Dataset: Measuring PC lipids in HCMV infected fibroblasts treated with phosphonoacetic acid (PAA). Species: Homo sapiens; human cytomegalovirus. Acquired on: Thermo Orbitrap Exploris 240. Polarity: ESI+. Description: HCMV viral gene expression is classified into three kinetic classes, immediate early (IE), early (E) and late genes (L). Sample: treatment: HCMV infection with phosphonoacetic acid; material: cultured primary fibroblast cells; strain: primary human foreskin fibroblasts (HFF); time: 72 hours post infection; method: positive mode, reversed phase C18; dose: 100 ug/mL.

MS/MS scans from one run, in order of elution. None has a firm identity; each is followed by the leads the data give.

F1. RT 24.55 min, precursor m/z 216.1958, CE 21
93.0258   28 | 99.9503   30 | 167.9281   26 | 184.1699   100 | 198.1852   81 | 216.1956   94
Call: Ion C12H26NO2+, likely [M+H]+ of C12H25NO2; structure open.
Peak assignments: 184.1699: C11H22NO+ (loss of CH4O); 198.1852: C12H24NO+ (loss of H2O); 216.1956: C12H26NO2+ (precursor)
Candidates for C12H25NO2 [M+H]+, with the chance of each: butoctamide, CCCCC(CC)CNC(=O)CC(C)O, p=11%; something else, p=89%

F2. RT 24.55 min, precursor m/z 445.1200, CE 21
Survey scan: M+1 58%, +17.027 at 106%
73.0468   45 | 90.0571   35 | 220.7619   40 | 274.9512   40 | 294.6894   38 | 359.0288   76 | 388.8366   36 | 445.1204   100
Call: Reads as siloxane background ion. A better scan would help confirm this.

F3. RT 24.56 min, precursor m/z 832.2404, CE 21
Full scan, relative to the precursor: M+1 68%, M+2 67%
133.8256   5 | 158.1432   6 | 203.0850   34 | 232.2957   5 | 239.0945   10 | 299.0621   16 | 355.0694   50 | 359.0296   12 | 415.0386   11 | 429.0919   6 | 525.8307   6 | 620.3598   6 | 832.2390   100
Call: Reads as siloxane background ion.

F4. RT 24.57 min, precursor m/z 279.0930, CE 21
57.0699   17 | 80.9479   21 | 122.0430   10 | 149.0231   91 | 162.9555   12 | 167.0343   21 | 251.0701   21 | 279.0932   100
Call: Best ion formula, uncertain: C18H16OP+. The call may need more than this one scan. Some main peaks are unassigned, so the spectrum may be mixed. The spectrum may be mixed.

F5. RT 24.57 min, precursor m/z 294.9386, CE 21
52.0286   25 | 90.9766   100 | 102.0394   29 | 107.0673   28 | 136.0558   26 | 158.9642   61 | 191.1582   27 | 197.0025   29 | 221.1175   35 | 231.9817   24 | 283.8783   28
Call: Likely salt cluster ion: C4O4F6Na3+. A better scan would help confirm this.

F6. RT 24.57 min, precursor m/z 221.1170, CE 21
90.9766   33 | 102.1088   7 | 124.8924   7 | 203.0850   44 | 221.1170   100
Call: Best ion formula, uncertain: C13H17O3+. Possibly formed in the source. The spectrum may be mixed.

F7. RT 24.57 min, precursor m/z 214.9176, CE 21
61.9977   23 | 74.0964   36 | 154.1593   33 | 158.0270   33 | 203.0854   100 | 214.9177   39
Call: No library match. No formula scored well.

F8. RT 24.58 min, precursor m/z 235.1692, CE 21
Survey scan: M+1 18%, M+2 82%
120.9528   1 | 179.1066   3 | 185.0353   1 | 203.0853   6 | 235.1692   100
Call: Best ion formula, uncertain: C15H23O2+. A better scan would help confirm this.

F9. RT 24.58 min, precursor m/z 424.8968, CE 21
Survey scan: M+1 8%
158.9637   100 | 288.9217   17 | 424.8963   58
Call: Reads as inorganic or metal-containing ion. A better scan would help confirm this.

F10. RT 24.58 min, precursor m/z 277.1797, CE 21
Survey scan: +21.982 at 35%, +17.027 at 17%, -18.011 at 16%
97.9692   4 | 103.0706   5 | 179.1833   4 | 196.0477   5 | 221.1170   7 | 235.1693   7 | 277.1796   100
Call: Best ion formula, uncertain: C17H25O3+.

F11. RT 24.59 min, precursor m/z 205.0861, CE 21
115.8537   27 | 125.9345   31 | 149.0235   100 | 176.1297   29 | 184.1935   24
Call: Best ion formula, uncertain: C12H13O3+.

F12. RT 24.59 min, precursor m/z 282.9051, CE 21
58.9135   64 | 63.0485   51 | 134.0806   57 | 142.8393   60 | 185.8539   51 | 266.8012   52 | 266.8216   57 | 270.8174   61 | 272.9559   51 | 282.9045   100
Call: Reads as inorganic or metal-containing ion.

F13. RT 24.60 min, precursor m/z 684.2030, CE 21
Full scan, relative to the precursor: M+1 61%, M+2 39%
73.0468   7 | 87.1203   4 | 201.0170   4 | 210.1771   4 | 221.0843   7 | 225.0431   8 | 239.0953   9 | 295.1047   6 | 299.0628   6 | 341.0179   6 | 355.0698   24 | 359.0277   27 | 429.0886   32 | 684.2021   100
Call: Reads as siloxane background ion.

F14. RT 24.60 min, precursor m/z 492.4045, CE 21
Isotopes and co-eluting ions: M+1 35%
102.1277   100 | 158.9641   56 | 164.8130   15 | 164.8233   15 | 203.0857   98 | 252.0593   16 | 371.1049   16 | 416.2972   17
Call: Best ion formula, uncertain: C30H54NO4+. A better scan would help confirm this.

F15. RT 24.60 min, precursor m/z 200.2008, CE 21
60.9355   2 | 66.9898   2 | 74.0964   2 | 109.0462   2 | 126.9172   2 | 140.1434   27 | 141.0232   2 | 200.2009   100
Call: Ion C12H26NO+, likely [M+H]+ of C12H25NO; structure open.
Peak assignments: 74.0964: C4H12N+ (loss of C8H14O); 140.1434: C9H18N+ (loss of C3H8O); 200.2009: C12H26NO+ (precursor)

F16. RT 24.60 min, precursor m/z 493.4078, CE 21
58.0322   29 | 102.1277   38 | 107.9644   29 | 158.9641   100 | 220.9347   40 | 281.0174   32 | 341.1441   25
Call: Best ion formula, uncertain: C30H54NO4+. What was isolated is the M+1 isotope of that ion. The spectrum may be mixed.

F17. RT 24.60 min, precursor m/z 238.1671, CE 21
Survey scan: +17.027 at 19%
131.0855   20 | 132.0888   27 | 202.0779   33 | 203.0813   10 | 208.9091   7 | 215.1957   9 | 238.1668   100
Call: Ion formula C18H21+; adduct and structure open. What was isolated is the M+1 isotope of that ion.

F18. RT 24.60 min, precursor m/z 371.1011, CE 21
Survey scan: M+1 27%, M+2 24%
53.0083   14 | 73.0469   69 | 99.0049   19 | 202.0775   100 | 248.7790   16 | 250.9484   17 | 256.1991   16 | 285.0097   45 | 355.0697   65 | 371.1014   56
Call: Reads as siloxane background ion. A better scan would help confirm this.

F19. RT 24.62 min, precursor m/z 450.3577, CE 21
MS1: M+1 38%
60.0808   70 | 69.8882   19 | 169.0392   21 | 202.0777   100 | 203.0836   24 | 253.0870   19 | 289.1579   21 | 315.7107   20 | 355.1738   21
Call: Best ion formula, uncertain: C27H48NO4+. A better scan would help confirm this.

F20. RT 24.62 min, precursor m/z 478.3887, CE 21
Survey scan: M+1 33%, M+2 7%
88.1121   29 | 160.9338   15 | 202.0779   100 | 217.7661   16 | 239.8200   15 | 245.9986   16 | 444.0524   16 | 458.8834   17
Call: Best ion formula, uncertain: C29H52NO4+. A better scan would help confirm this.

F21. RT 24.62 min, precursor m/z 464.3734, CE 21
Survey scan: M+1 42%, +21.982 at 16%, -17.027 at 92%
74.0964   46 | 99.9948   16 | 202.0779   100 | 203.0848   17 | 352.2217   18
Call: Best ion formula, uncertain: C28H50NO4+. A better scan would help confirm this.

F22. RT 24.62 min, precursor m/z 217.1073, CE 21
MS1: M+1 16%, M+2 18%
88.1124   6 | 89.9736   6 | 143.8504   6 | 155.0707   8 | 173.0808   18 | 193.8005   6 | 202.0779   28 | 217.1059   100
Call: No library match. No formula scored well.

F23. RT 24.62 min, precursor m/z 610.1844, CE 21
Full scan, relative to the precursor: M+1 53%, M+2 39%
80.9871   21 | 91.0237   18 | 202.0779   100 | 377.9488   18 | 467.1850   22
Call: Reads as siloxane background ion. A better scan would help confirm this.

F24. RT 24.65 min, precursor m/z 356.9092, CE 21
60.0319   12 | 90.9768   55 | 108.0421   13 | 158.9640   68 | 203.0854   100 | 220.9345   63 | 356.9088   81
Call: Reads as inorganic or metal-containing ion.

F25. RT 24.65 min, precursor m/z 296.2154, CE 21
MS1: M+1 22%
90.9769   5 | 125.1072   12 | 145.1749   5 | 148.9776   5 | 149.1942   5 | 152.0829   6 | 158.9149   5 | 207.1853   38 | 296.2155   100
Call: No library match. Candidate ion formulas, none certain: C16H30N3S+, score 0.28.

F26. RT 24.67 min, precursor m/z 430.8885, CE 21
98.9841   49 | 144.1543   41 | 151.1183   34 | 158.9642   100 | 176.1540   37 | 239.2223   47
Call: Reads as inorganic or metal-containing ion. A better scan would help confirm this. The spectrum may be mixed.

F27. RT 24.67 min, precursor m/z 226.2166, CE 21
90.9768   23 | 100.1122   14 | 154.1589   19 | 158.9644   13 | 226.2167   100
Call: Best ion formula, uncertain: C14H28NO+.

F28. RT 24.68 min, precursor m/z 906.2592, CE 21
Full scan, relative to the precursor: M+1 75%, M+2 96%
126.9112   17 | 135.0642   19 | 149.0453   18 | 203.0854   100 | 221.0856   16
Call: Reads as siloxane background ion. A better scan would help confirm this.

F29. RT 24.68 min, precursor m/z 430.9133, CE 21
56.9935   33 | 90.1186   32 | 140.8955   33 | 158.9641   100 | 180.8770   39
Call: Reads as inorganic or metal-containing ion. The spectrum may be mixed.
